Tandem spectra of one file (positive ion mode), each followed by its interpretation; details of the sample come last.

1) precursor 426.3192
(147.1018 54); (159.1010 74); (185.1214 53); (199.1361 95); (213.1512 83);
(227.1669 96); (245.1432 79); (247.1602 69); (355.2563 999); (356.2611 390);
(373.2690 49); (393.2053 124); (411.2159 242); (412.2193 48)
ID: Best ion formula, uncertain: C24H44NO5+. This ion alone may not settle the call. Some main peaks are unassigned, so the spectrum may be mixed. RT = 4.7 min

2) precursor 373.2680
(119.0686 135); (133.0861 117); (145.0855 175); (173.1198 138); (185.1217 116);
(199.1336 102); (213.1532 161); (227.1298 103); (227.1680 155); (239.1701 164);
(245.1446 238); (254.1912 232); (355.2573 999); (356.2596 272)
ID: Losses from the precursor: H2O to 355.2573. Low-mass fragments fit 133.0861 C6H13O3+. Candidate ion formulas, none certain: C19H37N2O5+ (score 0.41, explains 49%). RT = 4.6 min

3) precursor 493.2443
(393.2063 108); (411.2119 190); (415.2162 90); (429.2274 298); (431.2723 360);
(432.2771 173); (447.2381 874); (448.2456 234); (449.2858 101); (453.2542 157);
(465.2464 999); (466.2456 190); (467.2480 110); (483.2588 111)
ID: Best ion formula, uncertain: C27H33N4O5+. This scan alone may not settle the call. RT = 4.7 min

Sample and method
Acquired on: maXis
Run details: method: polar C18 reverse phase, positive ESI, maXis Q-ToF; run type: medium control; extract: methanol; strain: Prevotella sp. F0108; time: 72 h anaerobic incubation; medium: reinforced clostridial medium with bile salts
Project: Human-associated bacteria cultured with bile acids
